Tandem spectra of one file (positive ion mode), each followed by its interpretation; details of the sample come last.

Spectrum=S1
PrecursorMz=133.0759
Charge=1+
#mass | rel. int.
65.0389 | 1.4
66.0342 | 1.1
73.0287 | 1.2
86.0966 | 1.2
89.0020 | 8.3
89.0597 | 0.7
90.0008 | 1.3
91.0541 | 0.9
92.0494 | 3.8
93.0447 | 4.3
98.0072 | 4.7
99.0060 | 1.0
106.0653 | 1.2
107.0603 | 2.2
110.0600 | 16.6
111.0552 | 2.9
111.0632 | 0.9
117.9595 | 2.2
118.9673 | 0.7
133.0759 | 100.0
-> The ion is C8H9N2+. This ion alone may not settle the call. Elutes at 707 s.

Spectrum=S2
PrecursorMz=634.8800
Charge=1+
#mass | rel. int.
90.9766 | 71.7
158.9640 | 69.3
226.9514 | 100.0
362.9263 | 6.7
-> Likely inorganic or metal-containing ion. Estimated probability 0.80. Elutes at 707 s.

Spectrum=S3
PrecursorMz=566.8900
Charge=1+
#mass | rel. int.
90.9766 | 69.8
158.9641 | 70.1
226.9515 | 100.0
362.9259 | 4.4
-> Likely inorganic or metal-containing ion. Estimated probability 0.80. Elutes at 708 s.

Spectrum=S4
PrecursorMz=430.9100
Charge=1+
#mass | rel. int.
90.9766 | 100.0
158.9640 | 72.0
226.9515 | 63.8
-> Likely inorganic or metal-containing ion. Estimated probability 0.80. Elutes at 708 s.

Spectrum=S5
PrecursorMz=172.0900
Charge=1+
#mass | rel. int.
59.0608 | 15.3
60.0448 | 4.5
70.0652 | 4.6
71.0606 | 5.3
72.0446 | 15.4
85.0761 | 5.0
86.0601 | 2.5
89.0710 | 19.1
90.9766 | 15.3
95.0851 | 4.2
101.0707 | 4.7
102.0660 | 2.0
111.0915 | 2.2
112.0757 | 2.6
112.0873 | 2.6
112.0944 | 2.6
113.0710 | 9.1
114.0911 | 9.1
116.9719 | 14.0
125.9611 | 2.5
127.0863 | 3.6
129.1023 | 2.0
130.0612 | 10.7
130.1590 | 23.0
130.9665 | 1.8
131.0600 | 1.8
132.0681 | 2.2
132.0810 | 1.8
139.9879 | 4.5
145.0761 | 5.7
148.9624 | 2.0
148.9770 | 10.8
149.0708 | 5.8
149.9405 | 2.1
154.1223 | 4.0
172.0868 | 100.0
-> No formula scored well. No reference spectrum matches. Elutes at 709 s.

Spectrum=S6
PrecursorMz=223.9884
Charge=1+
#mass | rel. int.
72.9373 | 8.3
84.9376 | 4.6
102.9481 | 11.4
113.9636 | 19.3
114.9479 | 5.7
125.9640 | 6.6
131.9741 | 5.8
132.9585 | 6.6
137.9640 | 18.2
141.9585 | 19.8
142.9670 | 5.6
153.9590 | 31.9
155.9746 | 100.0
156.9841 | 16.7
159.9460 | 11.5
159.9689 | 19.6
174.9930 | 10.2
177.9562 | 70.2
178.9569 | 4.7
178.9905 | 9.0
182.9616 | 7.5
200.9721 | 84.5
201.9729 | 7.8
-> Likely inorganic or metal-containing ion. Estimated probability 0.80. Elutes at 710 s.

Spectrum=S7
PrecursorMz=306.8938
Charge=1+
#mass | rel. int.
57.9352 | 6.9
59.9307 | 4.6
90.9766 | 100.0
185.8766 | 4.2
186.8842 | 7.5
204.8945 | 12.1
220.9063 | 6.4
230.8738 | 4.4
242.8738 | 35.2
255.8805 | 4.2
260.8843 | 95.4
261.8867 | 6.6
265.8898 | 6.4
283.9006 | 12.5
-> Likely inorganic or metal-containing ion. Estimated probability 0.80. Elutes at 711 s.

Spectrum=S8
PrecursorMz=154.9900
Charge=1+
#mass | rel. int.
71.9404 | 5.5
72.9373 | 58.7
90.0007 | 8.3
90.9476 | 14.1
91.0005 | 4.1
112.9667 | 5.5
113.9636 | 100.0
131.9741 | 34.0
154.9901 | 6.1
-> Likely inorganic or metal-containing ion. Estimated probability 0.80. Elutes at 711 s.

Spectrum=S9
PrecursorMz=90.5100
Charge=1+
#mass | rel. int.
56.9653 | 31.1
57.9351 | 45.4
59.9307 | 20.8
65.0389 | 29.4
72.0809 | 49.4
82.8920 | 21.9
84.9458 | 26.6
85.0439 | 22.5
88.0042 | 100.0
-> No formula scored well. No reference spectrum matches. Elutes at 711 s.

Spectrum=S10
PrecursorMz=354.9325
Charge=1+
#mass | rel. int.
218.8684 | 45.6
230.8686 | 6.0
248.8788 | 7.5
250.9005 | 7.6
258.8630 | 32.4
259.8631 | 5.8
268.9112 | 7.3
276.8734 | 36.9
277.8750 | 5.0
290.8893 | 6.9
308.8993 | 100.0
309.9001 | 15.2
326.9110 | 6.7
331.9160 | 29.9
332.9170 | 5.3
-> Likely inorganic or metal-containing ion. Estimated probability 0.80. Elutes at 711 s.

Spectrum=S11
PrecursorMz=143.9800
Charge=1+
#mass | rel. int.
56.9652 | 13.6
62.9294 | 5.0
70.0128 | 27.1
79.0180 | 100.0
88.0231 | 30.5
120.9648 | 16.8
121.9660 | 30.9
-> Likely inorganic or metal-containing ion. Estimated probability 0.80. Elutes at 712 s.

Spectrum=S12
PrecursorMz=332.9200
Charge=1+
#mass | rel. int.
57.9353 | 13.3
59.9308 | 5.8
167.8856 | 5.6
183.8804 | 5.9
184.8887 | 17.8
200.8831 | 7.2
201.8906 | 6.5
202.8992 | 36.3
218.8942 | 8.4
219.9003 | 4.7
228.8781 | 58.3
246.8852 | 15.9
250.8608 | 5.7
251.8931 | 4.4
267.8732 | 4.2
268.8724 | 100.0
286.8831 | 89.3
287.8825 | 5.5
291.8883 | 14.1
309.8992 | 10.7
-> Likely inorganic or metal-containing ion. Estimated probability 0.80. Elutes at 712 s.

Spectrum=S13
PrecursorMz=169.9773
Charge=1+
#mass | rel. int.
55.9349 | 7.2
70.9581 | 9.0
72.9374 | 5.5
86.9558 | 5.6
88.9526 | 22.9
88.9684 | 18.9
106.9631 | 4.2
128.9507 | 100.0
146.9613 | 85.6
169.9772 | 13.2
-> Likely inorganic or metal-containing ion. Estimated probability 0.80. Elutes at 714 s.

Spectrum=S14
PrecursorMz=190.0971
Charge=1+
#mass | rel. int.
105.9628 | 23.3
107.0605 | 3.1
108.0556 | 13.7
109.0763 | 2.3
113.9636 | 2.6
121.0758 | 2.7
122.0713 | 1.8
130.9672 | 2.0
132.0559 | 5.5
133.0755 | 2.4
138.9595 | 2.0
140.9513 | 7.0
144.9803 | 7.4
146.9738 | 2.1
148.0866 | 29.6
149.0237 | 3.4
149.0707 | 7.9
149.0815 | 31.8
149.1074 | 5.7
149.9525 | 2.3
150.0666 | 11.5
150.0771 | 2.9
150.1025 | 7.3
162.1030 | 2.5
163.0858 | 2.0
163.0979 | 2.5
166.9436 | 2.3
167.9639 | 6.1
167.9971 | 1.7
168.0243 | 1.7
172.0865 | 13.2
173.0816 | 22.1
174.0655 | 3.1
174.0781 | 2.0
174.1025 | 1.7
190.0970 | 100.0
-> Best ion formula, uncertain: C10H12N3O+. Elutes at 714 s.

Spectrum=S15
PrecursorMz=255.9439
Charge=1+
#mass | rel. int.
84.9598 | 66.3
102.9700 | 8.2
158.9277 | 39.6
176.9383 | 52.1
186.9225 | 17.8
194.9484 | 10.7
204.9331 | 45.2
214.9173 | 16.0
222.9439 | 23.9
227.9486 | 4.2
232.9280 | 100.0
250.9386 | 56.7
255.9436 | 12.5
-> Likely inorganic or metal-containing ion. Estimated probability 0.80. Elutes at 714 s.

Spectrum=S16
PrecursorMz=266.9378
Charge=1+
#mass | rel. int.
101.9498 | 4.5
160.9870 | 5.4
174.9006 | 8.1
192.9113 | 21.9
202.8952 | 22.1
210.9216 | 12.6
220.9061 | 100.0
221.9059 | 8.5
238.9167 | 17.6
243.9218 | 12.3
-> Likely inorganic or metal-containing ion. Estimated probability 0.80. Elutes at 715 s.

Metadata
Source given for the study: food fermentation metagenome
MS platform: Q Exactive
Preparation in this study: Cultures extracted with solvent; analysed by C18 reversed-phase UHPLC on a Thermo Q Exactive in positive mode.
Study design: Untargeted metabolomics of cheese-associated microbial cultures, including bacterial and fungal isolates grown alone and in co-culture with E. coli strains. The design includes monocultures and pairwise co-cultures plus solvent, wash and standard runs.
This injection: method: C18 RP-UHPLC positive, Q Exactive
Dataset: cheese cultures - Jan 2018
Tags: cheese, bacteria, fungi, untargeted
